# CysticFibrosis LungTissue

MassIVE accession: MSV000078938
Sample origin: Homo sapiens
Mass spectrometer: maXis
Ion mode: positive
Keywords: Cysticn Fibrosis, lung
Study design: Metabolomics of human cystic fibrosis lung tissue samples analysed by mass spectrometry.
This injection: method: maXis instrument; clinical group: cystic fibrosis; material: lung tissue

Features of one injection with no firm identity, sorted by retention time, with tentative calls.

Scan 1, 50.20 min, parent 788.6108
less abundant (5–20 %): m/z 125.000 [C2H6O4P+]; 185.077; 725.552 [C42H78O7P+]; 785.596; 146.983 [C4H4O4P+]; 756.562; 666.471; 650.499; 784.587; 649.519 [C36H74O7P+]; 441.231; 769.809
abundant (> 20 %): m/z 184.072; 786.601
Annotation: C44H87NO8P+; most likely C44H86NO8P as [M+H]+. No structure assigned. Class: Glycerophospholipids. Estimated probability 0.82.

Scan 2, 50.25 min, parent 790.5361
less abundant (5–20 %): m/z 756.570; 627.545; 726.558; 725.568; 788.545; 787.611; 185.076; 650.501; 650.536
abundant (> 20 %): m/z 184.074; 790.546 [precursor]; 788.619; 666.487; 146.984 [C4H4O4P+]
Annotation: Best ion formula, uncertain: C45H77NO8P+. Estimated probability 0.65.

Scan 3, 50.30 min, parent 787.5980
less abundant (5–20 %): m/z 785.567; 649.524; 146.979; 756.557 [C42H79NO8P+]; 185.068; 627.576; 757.550 [C41H78N2O8P+]; 164.005; 725.555; 650.530; 627.535
abundant (> 20 %): m/z 184.073; 783.570; 784.562
Annotation: Best ion formula, uncertain: C43H84N2O8P+.

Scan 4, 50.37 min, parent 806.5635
less abundant (5–20 %): m/z 146.981; 625.518; 185.076; 147.984; 601.510; 627.545; 749.494; 603.535 [C39H71O4+]; 750.506 [C42H73NO8P+]; 597.470; 626.518; 782.555
abundant (> 20 %): m/z 184.073; 806.563 [precursor]
Annotation: C46H81NO8P+; most likely C46H80NO8P as [M+H]+. No structure assigned. Estimated probability 0.75.

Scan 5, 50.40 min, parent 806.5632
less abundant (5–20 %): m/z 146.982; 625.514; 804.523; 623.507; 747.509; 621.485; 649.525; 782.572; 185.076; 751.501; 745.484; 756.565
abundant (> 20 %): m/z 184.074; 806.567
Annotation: Probably PC 38:6, C46H80NO8P, as [M+H]+. Estimated probability 0.75.

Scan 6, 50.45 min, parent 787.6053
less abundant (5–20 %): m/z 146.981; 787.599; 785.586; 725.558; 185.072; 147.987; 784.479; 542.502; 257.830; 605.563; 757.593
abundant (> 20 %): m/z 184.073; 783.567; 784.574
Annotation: Best ion formula, uncertain: C44H85NO8P+. What was isolated is the M+1 isotope of that ion. Estimated probability 0.72.

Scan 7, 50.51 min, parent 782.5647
less abundant (5–20 %): m/z 597.485; 575.500; 723.490 [C39H73NaO8P+]; 578.517; 721.467; 576.498; 601.488
abundant (> 20 %): m/z 146.982 [C2H5NaO4P+]; 184.074; 782.568 [precursor]; 599.504; 577.517; 780.551; 600.497 [C36H67NNaO4+]
Annotation: Best ion formula, uncertain: C42H82NNaO8P+. Class: Glycerophospholipids. Estimated probability 0.83.

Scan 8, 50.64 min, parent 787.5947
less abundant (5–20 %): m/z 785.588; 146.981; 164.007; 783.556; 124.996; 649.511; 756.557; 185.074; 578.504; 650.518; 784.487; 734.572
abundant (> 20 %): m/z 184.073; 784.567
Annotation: C43H84N2O8P+; most likely C43H80NO8P as [M+NH4]+. No structure assigned.

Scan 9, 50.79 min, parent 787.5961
less abundant (5–20 %): m/z 787.599 [precursor]; 785.608; 120.971; 164.009 [C4H7NO4P+]; 627.547; 601.515; 724.467; 185.996 [C6H5NO4P+]; 785.568; 647.510
abundant (> 20 %): m/z 184.073; 784.574; 783.553; 783.567
Annotation: Best ion formula, uncertain: C43H84N2O8P+.

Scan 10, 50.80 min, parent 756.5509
less abundant (5–20 %): m/z 573.476; 551.502; 185.077; 441.239 [C23H38O6P+]; 753.554; 754.538; 752.514; 698.484 [C38H69NO8P+]; 574.495; 697.461; 552.503
abundant (> 20 %): m/z 184.073; 756.546 [precursor]; 146.982
Annotation: A weak lead: PC 34:3, C42H79NO8P, [M]+. Estimated probability 0.58.

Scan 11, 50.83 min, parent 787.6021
less abundant (5–20 %): m/z 784.566; 785.567; 146.980; 784.486; 783.568; 579.531; 185.074; 627.523; 172.805; 756.548 [C42H79NO8P+]; 341.312
abundant (> 20 %): m/z 184.074; 787.599 [precursor]; 164.006
Annotation: Best ion formula, uncertain: C43H84N2O8P+.

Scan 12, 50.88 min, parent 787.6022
less abundant (5–20 %): m/z 783.552; 785.579; 164.009 [C4H7NO4P+]; 185.072; 146.982; 605.546; 729.484; 578.525; 650.515; 730.495
abundant (> 20 %): m/z 184.073; 649.515; 784.573; 787.595 [precursor]
Annotation: Best ion formula, uncertain: C43H84N2O8P+.

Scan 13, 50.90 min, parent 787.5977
less abundant (5–20 %): m/z 785.594; 164.008; 783.568; 784.587; 787.595 [precursor]; 146.980; 758.568 [C42H81NO8P+]; 784.486; 756.538; 725.572; 335.068; 602.495; 649.518
abundant (> 20 %): m/z 184.074
Annotation: Best ion formula, uncertain: C43H84N2O8P+.

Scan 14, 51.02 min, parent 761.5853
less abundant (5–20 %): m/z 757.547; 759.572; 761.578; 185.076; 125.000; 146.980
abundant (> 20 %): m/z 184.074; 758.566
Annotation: A weak lead: PC 34:1, C42H82NO8P, [M+H]+. What was isolated is the M+1 isotope of that ion. Estimated probability 0.63.

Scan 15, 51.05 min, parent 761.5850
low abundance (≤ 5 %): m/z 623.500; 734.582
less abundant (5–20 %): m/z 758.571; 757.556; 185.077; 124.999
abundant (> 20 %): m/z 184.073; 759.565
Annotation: Best ion formula, uncertain: C42H83NO8P+. What was isolated is the M+1 isotope of that ion. Estimated probability 0.56.

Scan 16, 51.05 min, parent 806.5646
less abundant (5–20 %): m/z 185.078; 413.260; 782.582; 605.550; 626.515; 125.000 [C2H6O4P+]; 804.596; 601.518; 603.515; 598.491 [C35H69NO4P+]
abundant (> 20 %): m/z 184.074; 806.563 [precursor]; 625.518; 146.981
Annotation: C46H81NO8P+; most likely C46H80NO8P as [M+H]+. No structure assigned. Class: Glycerophospholipids. Estimated probability 0.85.

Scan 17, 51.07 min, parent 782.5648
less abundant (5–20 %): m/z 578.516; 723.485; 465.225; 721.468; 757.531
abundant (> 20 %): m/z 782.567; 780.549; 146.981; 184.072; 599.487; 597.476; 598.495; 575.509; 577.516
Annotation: Best ion formula, uncertain: C44H81NO8P+.

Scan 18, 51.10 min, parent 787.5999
less abundant (5–20 %): m/z 164.012; 146.979; 785.590; 787.610; 649.512; 725.542 [C42H78O7P+]; 185.078; 752.521; 747.469; 600.506; 784.570; 785.486
abundant (> 20 %): m/z 184.072; 783.555
Annotation: Best ion formula, uncertain: C43H84N2O8P+.

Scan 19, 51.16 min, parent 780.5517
less abundant (5–20 %): m/z 576.496; 577.520 [C37H69O4+]; 598.489; 721.468; 441.228; 579.521; 723.497 [C41H72O8P+]; 724.497 [C40H71NO8P+]
abundant (> 20 %): m/z 146.983 [C4H4O4P+]; 780.554 [precursor]; 597.485; 575.507 [C37H67O4+]; 184.072; 599.506 [C39H67O4+]
Annotation: Probably PC 36:5, C44H78NO8P, as [M+H]+. Estimated probability 0.75.

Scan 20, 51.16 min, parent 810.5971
less abundant (5–20 %): m/z 782.570 [C44H81NO8P+]; 749.521; 806.572; 603.539 [C39H71O4+]; 627.520; 807.583; 807.640; 185.073
abundant (> 20 %): m/z 184.073; 810.604 [precursor]; 150.127 [C10H16N+]; 808.611; 808.560; 146.980
Annotation: Probably PC 38:4, C46H84NO8P, as [M+H]+. Estimated probability 0.75.

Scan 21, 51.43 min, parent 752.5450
less abundant (5–20 %): m/z 574.479; 574.526; 710.380; 551.569; 725.548
abundant (> 20 %): m/z 146.984 [C4H4O4P+]; 184.075; 752.549 [precursor]; 573.477; 551.498; 709.395; 697.470; 711.383; 441.244
Annotation: Best ion formula, uncertain: C39H79NO10P+. Estimated probability 0.58.

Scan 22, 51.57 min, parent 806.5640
less abundant (5–20 %): m/z 806.560; 146.981; 625.519; 782.573; 150.128 [C10H16N+]; 603.536 [C39H71O4+]; 784.613; 750.511 [C42H73NO8P+]; 271.248; 626.519; 627.529; 781.550; 623.488
abundant (> 20 %): m/z 184.073
Annotation: C46H81NO8P+; most likely C46H80NO8P as [M+H]+. No structure assigned. Estimated probability 0.75.

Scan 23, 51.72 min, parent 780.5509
less abundant (5–20 %): m/z 721.480 [C39H71NaO8P+]; 577.519; 723.479; 598.484; 722.487; 776.533; 240.245; 576.500
abundant (> 20 %): m/z 146.983; 780.549 [precursor]; 597.479; 575.506; 599.491; 184.073
Annotation: C42H80NNaO8P+; most likely C42H80NO8P as [M+Na]+. No structure assigned. Class: Glycerophospholipids. Estimated probability 0.70.

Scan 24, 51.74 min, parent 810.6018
less abundant (5–20 %): m/z 807.562; 151.131; 625.510; 806.589; 806.544; 185.075; 600.502 [C38H66NO4+]; 207.999 [C5H7NO6P+]; 605.534
abundant (> 20 %): m/z 184.074; 150.128 [C10H16N+]; 810.609 [precursor]; 808.573; 146.982
Annotation: Probably PC 38:4, C46H84NO8P, as [M+H]+. Estimated probability 0.78.

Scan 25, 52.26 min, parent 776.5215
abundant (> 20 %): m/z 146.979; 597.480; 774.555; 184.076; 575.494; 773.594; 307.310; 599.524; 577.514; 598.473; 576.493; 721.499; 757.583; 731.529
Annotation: Best ion formula, uncertain: C44H75NO8P+.

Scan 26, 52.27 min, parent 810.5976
less abundant (5–20 %): m/z 151.129; 625.507; 626.508; 807.573; 167.978; 603.546; 780.550 [C44H79NO8P+]; 749.491; 604.526
abundant (> 20 %): m/z 150.128 [C10H16N+]; 184.074; 810.598 [precursor]; 808.586; 146.985 [C4H4O4P+]
Annotation: C46H85NO8P+; most likely C46H84NO8P as [M+H]+. No structure assigned. Estimated probability 0.81.

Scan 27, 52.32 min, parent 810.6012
low abundance (≤ 5 %): m/z 626.507; 603.539 [C39H71O4+]; 167.979
less abundant (5–20 %): m/z 151.130; 808.573; 625.522; 807.592; 627.520
abundant (> 20 %): m/z 184.073; 150.127 [C10H16N+]; 146.981; 810.599 [precursor]
Annotation: C46H85NO8P+; most likely C46H84NO8P as [M+H]+. No structure assigned. Estimated probability 0.82.

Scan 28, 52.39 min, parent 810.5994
low abundance (≤ 5 %): m/z 626.520; 135.106; 793.676; 528.247
less abundant (5–20 %): m/z 810.596 [precursor]; 146.980; 151.130; 625.513; 807.573
abundant (> 20 %): m/z 150.128 [C10H16N+]; 184.075; 808.569
Annotation: Probably PC 38:4, C46H84NO8P, as [M+H]+. Estimated probability 0.79.

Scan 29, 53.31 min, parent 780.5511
less abundant (5–20 %): m/z 122.096 [C8H12N+]; 723.481; 576.501; 109.103 [C8H13+]; 578.526
abundant (> 20 %): m/z 146.982 [C2H5NaO4P+]; 780.555 [precursor]; 597.482; 575.503; 598.493; 721.479 [C39H71NaO8P+]; 599.508; 577.519; 184.074
Annotation: A weak lead: PC 34:2, C42H80NO8P, [M+Na]+. Estimated probability 0.64.
